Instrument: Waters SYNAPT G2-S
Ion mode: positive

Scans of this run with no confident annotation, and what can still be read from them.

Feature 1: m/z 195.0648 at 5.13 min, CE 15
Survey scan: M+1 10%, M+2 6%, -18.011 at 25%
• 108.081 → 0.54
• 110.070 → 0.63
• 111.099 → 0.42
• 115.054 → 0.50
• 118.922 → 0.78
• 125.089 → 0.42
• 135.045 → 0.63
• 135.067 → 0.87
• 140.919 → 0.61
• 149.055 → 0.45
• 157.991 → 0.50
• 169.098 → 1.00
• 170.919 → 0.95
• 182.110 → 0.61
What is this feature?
Tentative composition C10H11O4+. This scan alone may not settle the call. Much of the strong signal is not assigned to this ion.

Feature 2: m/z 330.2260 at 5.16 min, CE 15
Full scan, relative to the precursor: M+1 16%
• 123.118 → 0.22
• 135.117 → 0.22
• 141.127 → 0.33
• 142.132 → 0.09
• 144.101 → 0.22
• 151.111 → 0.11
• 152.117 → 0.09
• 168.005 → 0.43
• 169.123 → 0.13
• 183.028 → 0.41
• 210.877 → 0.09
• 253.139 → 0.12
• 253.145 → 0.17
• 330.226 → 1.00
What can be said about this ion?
Tentative composition C17H32NO5+. This scan alone may not settle the call.

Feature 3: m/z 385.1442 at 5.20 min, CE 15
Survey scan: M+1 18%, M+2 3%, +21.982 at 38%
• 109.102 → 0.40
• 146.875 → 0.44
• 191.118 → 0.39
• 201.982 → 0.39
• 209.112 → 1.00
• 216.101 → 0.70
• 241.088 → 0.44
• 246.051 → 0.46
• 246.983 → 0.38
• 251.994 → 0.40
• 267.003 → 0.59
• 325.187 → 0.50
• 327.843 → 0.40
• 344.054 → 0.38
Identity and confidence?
Precursor loses C6H8O6 to 209.112. Fragments with one fitting formula: 109.102 C8H13+.

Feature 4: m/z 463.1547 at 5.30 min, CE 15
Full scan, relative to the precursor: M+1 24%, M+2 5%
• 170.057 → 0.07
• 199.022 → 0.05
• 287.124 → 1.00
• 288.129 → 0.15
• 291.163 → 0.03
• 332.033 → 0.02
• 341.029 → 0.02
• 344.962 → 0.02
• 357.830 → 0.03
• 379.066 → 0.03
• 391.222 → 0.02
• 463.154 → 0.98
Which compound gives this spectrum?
Tentative composition C21H28NaO10+. This scan alone may not settle the call.
Peaks: 199.022 C6H8NaO6+; 287.124 C15H20NaO4+; 463.154 precursor

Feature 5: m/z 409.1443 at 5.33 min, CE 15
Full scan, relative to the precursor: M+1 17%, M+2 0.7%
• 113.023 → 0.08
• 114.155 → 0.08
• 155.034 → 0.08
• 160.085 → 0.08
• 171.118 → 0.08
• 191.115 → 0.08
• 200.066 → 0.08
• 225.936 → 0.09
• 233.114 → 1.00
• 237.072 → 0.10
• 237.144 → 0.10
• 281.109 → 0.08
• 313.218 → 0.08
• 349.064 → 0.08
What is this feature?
Precursor loses C6H8O6 to 233.114. Fragments with one fitting formula: 113.023 C5H5O3+. Formula candidates: C15H25N2O11+ (score 0.21, explains 78%).

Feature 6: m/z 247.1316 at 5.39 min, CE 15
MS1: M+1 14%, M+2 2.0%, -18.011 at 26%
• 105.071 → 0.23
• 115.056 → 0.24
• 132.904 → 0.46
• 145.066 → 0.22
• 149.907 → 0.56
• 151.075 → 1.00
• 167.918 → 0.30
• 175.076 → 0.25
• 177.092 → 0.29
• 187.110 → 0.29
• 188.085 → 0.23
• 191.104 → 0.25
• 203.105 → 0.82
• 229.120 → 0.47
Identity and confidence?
Tentative composition C15H19O3+.
Peaks: 105.071 C8H9+; 145.066 C10H9O+; 151.075 C9H11O2+; 175.076 C11H11O2+; 177.092 C11H13O2+; 203.105 C13H15O2+

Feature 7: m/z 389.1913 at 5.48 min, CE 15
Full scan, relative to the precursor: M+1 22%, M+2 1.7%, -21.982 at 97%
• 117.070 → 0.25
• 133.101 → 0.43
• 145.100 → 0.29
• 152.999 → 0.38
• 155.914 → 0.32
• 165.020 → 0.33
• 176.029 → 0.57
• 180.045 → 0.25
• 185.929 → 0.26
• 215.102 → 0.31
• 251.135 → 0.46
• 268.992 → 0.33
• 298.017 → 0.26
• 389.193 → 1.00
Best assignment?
Tentative composition C20H30NaO6+. Another ion of the same compound would help confirm this. Much of the strong signal is not assigned to this ion.

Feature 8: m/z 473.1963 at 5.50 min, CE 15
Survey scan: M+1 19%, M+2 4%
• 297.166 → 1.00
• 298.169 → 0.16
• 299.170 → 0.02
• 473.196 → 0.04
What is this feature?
Ion C20H34NaO11+, likely [M+Na]+ of C20H34O11; structure open.
Peaks: 297.166 C14H26NaO5+; 473.196 precursor

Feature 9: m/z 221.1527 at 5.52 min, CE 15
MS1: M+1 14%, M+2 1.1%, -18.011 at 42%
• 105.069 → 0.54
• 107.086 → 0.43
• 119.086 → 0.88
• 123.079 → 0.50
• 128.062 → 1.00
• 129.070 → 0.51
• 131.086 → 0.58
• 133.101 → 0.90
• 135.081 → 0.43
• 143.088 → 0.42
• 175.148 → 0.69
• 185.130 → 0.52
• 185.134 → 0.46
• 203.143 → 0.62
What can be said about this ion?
Ion C14H21O2+, likely [M+H]+ of C14H20O2; structure open.
Possible structures for C14H20O2 [M+H]+ (probability): Glutinosone, C=C(C)C1CCC2=CC(=O)C(O)C(C)C2C1, p=4%; C=C(C)C1CCC2C(=C(C)C(=O)CC2O)C1, p=4%; Aculene E, CCC1=CC(=O)C2(C)C(O)CC(C)=CCC12, p=3%; not listed, p=89%
Peaks: 105.069 C8H9+; 107.086 C8H11+; 119.086 C9H11+; 123.079 C8H11O+; 131.086 C10H11+; 133.101 C10H13+; 135.081 C9H11O+; 175.148 C13H19+; 203.143 C14H19O+

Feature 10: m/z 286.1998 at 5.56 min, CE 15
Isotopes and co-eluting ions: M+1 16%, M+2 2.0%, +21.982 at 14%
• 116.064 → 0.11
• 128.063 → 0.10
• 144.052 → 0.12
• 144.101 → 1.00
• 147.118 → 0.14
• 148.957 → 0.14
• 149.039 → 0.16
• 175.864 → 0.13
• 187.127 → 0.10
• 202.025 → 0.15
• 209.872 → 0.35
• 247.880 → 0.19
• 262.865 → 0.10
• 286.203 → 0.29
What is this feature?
Tentative composition C15H28NO4+. This scan alone may not settle the call. Much of the strong signal is not assigned to this ion.

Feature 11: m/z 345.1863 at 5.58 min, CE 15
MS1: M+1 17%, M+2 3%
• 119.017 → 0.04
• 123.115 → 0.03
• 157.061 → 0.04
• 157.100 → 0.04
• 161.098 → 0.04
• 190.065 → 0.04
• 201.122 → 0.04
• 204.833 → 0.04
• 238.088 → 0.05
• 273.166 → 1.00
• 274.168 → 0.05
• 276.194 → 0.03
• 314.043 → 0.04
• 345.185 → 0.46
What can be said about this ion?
Ion C15H30NaO7+, likely [M+Na]+ of C15H30O7; structure open. This scan alone may not settle the call.
Possible structures for C15H30O7 [M+Na]+ (probability): CC(O)COC(C)COC(C)COC(C)COCCC(=O)O, p=20%; CC(O)COC(C)COC(C)COC(C)COC(C)C(=O)O (in silico), p=11%; CCCCOCCOCCOCCOCCOCCC(=O)O, p=6%; not listed, p=63%
Peaks: 273.166 C12H26NaO5+; 345.185 precursor

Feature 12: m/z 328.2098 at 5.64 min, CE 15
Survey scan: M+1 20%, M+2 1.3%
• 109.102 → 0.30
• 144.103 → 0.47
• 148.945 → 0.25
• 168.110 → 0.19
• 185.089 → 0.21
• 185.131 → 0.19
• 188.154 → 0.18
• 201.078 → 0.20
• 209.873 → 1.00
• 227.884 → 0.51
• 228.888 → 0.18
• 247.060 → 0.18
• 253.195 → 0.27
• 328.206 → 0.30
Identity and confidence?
Fragments with one fitting formula: 109.102 C8H13+.

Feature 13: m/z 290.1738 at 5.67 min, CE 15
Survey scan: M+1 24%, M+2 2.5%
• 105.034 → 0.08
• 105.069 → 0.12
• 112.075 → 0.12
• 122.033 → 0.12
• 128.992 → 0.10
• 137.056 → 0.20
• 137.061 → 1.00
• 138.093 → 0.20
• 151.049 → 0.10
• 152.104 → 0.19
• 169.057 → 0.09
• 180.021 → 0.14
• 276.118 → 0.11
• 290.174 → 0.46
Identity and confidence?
Tentative composition C17H24NO3+. This scan alone may not settle the call.
Peaks: 105.034 C7H5O+; 105.069 C8H9+; 112.075 C6H10NO+; 137.061 C8H9O2+; 290.174 precursor

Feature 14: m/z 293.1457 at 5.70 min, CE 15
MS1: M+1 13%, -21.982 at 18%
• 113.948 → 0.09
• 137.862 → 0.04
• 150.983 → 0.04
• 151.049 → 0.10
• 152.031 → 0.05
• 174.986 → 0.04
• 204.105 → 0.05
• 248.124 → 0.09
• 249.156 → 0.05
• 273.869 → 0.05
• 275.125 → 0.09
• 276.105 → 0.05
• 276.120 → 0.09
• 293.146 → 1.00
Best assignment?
Ion formula C13H22N2NaO4+; adduct and structure open. This scan alone may not settle the call.

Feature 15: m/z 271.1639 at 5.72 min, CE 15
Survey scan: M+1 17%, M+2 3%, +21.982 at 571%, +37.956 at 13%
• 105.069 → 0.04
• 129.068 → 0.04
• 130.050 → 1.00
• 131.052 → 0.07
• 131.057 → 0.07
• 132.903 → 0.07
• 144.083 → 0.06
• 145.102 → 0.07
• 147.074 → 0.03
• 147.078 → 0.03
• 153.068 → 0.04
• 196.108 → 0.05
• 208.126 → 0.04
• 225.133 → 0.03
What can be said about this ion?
Ion C13H23N2O4+, likely [M+H]+ of C13H22N2O4; structure open. Likely class: Carboxylic acids and derivatives. This scan alone may not settle the call.
Peaks: 105.069 C8H9+; 130.050 C5H8NO3+; 145.102 C11H13+
